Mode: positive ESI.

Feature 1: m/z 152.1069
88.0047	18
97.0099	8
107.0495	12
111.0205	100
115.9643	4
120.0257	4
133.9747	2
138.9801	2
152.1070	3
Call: Best ion formula, uncertain: C9H14NO+. Some main peaks are unassigned, so the spectrum may be mixed. Retention time: 12.1 min.

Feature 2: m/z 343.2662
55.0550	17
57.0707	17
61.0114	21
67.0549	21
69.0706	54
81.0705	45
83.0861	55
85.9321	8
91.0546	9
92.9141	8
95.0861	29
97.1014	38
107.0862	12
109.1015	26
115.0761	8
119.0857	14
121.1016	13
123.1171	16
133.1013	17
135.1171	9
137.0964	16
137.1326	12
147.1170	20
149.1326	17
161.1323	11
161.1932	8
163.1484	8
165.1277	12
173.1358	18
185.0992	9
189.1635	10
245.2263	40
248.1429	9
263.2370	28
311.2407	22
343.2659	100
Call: Best ion formula, uncertain: C20H39O2S+. Retention time: 12.1 min.
Peaks: m/z 55.0550 C4H7+; m/z 57.0707 C4H9+; m/z 61.0114 C2H5S+; m/z 67.0549 C5H7+; m/z 69.0706 C5H9+; m/z 81.0705 C6H9+; m/z 83.0861 C6H11+; m/z 91.0546 C7H7+; m/z 95.0861 C7H11+; m/z 97.1014 C7H13+; m/z 107.0862 C8H11+; m/z 109.1015 C8H13+; m/z 115.0761 C6H11O2+; m/z 119.0857 C9H11+; m/z 121.1016 C9H13+; m/z 123.1171 C9H15+; m/z 133.1013 C10H13+; m/z 135.1171 C10H15+; m/z 137.0964 C9H13O+; m/z 137.1326 C10H17+; m/z 147.1170 C11H15+; m/z 149.1326 C11H17+; m/z 161.1323 C12H17+; m/z 163.1484 C12H19+; m/z 165.1277 C11H17O+; m/z 173.1358 C10H21S+; m/z 185.0992 C10H17OS+; m/z 245.2263 C18H29+ loss of C2H10O2S; m/z 263.2370 C18H31O+ loss of C2H8OS; m/z 311.2407 C19H35OS+ loss of CH4O; m/z 343.2659 precursor

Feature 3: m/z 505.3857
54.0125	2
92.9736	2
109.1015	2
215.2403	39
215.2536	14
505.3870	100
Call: Best ion formula, uncertain: C29H54NaO5+. Another ion of the same compound would help confirm this. Retention time: 12.1 min.

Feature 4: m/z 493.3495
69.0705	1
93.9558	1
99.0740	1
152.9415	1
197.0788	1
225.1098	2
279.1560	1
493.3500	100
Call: Best ion formula, uncertain: C27H50NaO6+. Retention time: 12.2 min.
Peaks: m/z 69.0705 C5H9+; m/z 197.0788 C8H14NaO4+; m/z 225.1098 C10H18NaO4+; m/z 493.3500 precursor

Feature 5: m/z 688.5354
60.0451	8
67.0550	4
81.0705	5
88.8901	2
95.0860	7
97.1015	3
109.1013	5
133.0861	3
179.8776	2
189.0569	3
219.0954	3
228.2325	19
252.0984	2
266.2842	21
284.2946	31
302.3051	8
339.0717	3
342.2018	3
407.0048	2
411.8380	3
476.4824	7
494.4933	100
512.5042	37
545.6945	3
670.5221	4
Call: Likely alpha-glucuronyl ceramide, CCCCCCCCCCCCCCCC(O)C(COC1OC(C(=O)O)C(O)C(O)C1O)NC(=O)CCCCCCCCCCCCC or a close isomer (C38H73NO9, [M+H]+). Class: Sphingolipids. Retention time: 12.2 min.
Peaks: m/z 60.0451 C2H6NO+; m/z 81.0705 C6H9+; m/z 95.0860 C7H11+; m/z 109.1013 C8H13+; m/z 228.2325 C14H30NO+; m/z 266.2842 C18H36N+; m/z 284.2946 C18H38NO+; m/z 302.3051 C18H40NO2+; m/z 476.4824 C32H62NO+; m/z 494.4933 C32H64NO2+; m/z 512.5042 C32H66NO3+
Possible structures for C38H73NO9 [M+H]+ (probability): alpha-glucuronyl ceramide, CCCCCCCCCCCCCCCC(O)C(COC1OC(C(=O)O)C(O)C(O)C1O)NC(=O)CCCCCCCCCCCCC 0.75; other 0.25

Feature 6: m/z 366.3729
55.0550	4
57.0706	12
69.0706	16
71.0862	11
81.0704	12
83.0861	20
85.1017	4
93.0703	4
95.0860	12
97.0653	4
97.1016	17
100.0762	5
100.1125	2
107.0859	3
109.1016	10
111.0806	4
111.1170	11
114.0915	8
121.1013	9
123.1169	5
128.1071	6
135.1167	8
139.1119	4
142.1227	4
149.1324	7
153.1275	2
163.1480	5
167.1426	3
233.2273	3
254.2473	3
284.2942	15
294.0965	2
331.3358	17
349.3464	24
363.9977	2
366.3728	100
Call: Likely formula C24H47NO ([M+H]+, ion C24H48NO+). A better scan would help confirm this. Retention time: 12.2 min.
Peaks: m/z 55.0550 C4H7+; m/z 57.0706 C4H9+; m/z 69.0706 C5H9+; m/z 71.0862 C5H11+; m/z 81.0704 C6H9+; m/z 83.0861 C6H11+; m/z 85.1017 C6H13+; m/z 93.0703 C7H9+; m/z 95.0860 C7H11+; m/z 97.0653 C6H9O+; m/z 97.1016 C7H13+; m/z 100.0762 C5H10NO+; m/z 100.1125 C6H14N+; m/z 107.0859 C8H11+; m/z 109.1016 C8H13+; m/z 111.0806 C7H11O+; m/z 111.1170 C8H15+; m/z 114.0915 C6H12NO+; m/z 121.1013 C9H13+; m/z 123.1169 C9H15+; m/z 128.1071 C7H14NO+; m/z 135.1167 C10H15+; m/z 139.1119 C9H15O+; m/z 142.1227 C8H16NO+; m/z 149.1324 C11H17+; m/z 153.1275 C10H17O+; m/z 163.1480 C12H19+; m/z 167.1426 C11H19O+; m/z 331.3358 C24H43+ loss of H2O + NH3; m/z 349.3464 C24H45O+ loss of NH3; m/z 366.3728 precursor

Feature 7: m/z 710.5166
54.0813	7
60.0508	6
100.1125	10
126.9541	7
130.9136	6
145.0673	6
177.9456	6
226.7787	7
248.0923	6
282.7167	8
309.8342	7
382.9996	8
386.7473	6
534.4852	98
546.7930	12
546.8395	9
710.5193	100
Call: [M+Na]+ of C38H73NO9; a weak lead is alpha-glucuronyl ceramide, CCCCCCCCCCCCCCCC(O)C(COC1OC(C(=O)O)C(O)C(O)C1O)NC(=O)CCCCCCCCCCCCC or something close to it. Class: Sphingolipids. Another ion of the same compound would help confirm this. Retention time: 12.2 min.
Peaks: m/z 100.1125 C6H14N+; m/z 248.0923 C13H14NO4+; m/z 534.4852 C32H65NNaO3+; m/z 710.5193 precursor

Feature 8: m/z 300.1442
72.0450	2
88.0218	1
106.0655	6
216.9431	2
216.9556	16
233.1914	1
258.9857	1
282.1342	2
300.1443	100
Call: Losses from the precursor: H2O to 282.1342. Fragments with one fitting formula: 106.0655 C7H8N+, 72.0450 C3H6NO+. Retention time: 12.3 min.

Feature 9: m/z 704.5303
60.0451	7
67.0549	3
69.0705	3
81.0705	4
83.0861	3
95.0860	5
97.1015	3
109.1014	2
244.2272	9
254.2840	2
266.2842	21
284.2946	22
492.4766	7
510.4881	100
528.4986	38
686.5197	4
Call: [M+H]+ of C38H73NO10; a weak lead is Alpha-Galactouronosylceramide II, CCCCCCCCCCCCCCCC(O)C(COC1OC(C(=O)O)C(O)C(O)C1O)NC(=O)C(O)CCCCCCCCCCCC or something close to it. Class: Sphingolipids. Retention time: 12.4 min.
Peaks: m/z 60.0451 C2H6NO+; m/z 95.0860 C7H11+; m/z 244.2272 C14H30NO2+; m/z 266.2842 C18H36N+; m/z 284.2946 C18H38NO+; m/z 510.4881 C32H64NO3+; m/z 528.4986 C32H66NO4+
Possible structures for C38H73NO10 [M+H]+ (probability): Alpha-Galactouronosylceramide II, CCCCCCCCCCCCCCCC(O)C(COC1OC(C(=O)O)C(O)C(O)C1O)NC(=O)C(O)CCCCCCCCCCCC 0.70; other 0.30

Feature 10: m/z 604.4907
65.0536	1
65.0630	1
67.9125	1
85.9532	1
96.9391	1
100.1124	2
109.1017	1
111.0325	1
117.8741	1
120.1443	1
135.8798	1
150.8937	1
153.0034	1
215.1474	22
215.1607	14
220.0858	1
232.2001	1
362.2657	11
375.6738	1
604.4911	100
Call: Best ion formula, uncertain: C35H67NNaO5+. Another ion of the same compound would help confirm this. Retention time: 12.6 min.

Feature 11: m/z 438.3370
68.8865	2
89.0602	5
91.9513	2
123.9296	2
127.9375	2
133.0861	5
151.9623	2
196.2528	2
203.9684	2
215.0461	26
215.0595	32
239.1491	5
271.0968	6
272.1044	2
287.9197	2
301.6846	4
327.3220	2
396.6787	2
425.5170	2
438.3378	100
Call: Fragments with one fitting formula: 133.0861 C6H13O3+, 89.0602 C4H9O2+. Retention time: 12.6 min.

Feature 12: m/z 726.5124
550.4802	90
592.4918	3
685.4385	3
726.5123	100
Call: Likely formula C38H73NO10 ([M+Na]+, ion C38H73NNaO10+). Class: Sphingolipids. Retention time: 12.8 min.
Peaks: m/z 550.4802 C32H65NNaO4+; m/z 726.5123 precursor
Possible structures for C38H73NO10 [M+Na]+ (probability): Alpha-Galactouronosylceramide II, CCCCCCCCCCCCCCCC(O)C(COC1OC(C(=O)O)C(O)C(O)C1O)NC(=O)C(O)CCCCCCCCCCCC 0.39; CCCCCCCCCCCCCCC(O)C(O)C(COC1OC(C(=O)O)C(O)C(O)C1O)NC(=O)CCCCCCCCCCCCC (in silico) 0.07; other 0.54

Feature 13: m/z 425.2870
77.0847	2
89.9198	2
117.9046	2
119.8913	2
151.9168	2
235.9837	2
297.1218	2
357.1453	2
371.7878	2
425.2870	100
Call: Best ion formula, uncertain: C22H42NaO6+. Retention time: 13.0 min.

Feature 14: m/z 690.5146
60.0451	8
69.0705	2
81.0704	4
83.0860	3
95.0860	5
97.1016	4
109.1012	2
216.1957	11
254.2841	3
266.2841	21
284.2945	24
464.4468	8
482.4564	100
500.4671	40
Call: Likely the lipid HexCer 31:1;O4 (C37H71NO10, [M+H]+). Retention time: 13.0 min.
Peaks: m/z 60.0451 C2H6NO+; m/z 81.0704 C6H9+; m/z 95.0860 C7H11+; m/z 97.1016 C7H13+; m/z 216.1957 C12H26NO2+; m/z 266.2841 C18H36N+; m/z 284.2945 C18H38NO+; m/z 464.4468 C30H58NO2+; m/z 482.4564 C30H60NO3+; m/z 500.4671 C30H62NO4+

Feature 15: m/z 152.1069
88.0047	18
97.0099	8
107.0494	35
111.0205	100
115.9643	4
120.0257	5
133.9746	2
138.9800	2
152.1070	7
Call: Best ion formula, uncertain: C9H14NO+. Some main peaks are unassigned, so the spectrum may be mixed. Retention time: 13.1 min.

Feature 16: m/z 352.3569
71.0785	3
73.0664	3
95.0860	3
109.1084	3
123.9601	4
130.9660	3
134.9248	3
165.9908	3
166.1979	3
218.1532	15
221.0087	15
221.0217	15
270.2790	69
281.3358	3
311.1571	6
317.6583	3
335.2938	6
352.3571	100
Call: Candidate ion formulas, none certain: C23H46NO+ (23% of fragment height). Retention time: 13.1 min.

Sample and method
Source given for the study: environmental samples
Preparation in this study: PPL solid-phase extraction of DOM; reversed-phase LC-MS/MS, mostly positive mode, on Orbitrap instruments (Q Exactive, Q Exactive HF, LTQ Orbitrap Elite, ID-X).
Sample metadata: extract: PPL solid-phase extraction; material: algae extract 5% in marine DOM; method: laboratory 8
Data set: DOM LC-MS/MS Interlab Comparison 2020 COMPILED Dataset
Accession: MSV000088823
